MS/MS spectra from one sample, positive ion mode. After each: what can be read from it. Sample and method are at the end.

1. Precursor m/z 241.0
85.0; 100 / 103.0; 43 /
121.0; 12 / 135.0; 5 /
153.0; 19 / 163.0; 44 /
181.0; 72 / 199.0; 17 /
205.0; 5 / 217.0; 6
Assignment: Reads as inorganic or metal-containing ion. Retention time: 1.1 min.

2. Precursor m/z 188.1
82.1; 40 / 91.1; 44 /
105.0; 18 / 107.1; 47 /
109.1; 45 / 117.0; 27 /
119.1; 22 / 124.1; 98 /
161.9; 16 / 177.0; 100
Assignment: Ion formula probably C9H18NO3+. Retention time: 1.6 min.
Structure candidates for C9H17NO3 [M+H]+, most likely first: 8-amino-7-oxononanoic acid, CC(N)C(=O)CCCCCC(=O)O (21%) | 2-Butenyl-4-methyl-threonine, CC=CCC(C)C(O)C(N)C(=O)O (7%) | not listed (72%)

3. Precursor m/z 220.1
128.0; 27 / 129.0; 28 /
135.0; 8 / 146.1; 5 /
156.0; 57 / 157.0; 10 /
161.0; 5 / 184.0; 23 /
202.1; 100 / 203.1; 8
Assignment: Ion formula probably C11H10NO4+. Retention time: 1.7 min.

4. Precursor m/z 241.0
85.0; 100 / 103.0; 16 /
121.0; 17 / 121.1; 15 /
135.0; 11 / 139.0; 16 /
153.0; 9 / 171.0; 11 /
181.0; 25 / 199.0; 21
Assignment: Reads as inorganic or metal-containing ion. Retention time: 1.9 min.

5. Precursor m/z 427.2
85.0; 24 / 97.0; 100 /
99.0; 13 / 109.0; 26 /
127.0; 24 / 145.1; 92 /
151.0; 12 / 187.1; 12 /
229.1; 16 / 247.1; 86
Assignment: [M+H]+ of C17H30O12; a weak lead is CCC(C)C(=O)OC1C(O)C(CO)OC(OC2OC(CO)C(O)C(O)C2O)C1O or something close to it. Retention time: 2.0 min.
Structure candidates for C17H30O12 [M+H]+, most likely first: CCC(C)C(=O)OC1C(OC2OC(CO)C(O)C(O)C2O)OC(CO)C(O)C1O (22%) | CCC(C)C(=O)OC1C(O)C(CO)OC(OC2OC(CO)C(O)C(O)C2O)C1O (15%) | CCC(C)C(=O)OC1OC(COC2OC(CO)C(O)C(O)C2O)C(O)C(O)C1O (3%) | CCC(C)C(=O)OCC1OC(OC2OC(CO)C(O)C(O)C2O)C(O)C(O)C1O (3%) | not listed (57%)

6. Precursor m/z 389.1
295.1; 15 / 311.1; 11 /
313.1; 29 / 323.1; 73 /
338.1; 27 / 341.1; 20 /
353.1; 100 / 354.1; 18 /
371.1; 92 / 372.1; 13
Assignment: Ion formula probably C20H21O8+. Retention time: 2.8 min.

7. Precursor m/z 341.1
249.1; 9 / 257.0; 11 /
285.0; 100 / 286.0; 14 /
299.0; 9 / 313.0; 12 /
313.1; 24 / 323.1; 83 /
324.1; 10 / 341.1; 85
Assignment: Ion formula probably C18H13O7+. Retention time: 2.8 min.
Structure candidates for C18H12O7 [M+H]+, most likely first: Versicolorin B, O=C1c2cc(O)cc(O)c2C(=O)c2c1cc1c(c2O)C2CCOC2O1 (47%) | Isoversicolorin C, O=C1c2cc(O)cc(O)c2C(=O)c2c1cc(O)c1c2OC2OCCC12 (6%) | not listed (47%)

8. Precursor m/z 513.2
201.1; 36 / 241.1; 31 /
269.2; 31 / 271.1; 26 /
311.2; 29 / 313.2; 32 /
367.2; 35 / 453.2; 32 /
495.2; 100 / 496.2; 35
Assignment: Likely formula C29H28N4O5 ([M+H]+, ion C29H29N4O5+). This scan alone may not settle the call. Retention time: 2.9 min.

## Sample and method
Instrument: Maxis II HD Bruker q-TOF
Study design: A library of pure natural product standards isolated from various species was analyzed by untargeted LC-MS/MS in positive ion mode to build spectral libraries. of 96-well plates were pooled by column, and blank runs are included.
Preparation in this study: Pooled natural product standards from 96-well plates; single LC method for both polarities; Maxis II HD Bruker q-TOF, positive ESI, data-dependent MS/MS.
Run type: standard
Project: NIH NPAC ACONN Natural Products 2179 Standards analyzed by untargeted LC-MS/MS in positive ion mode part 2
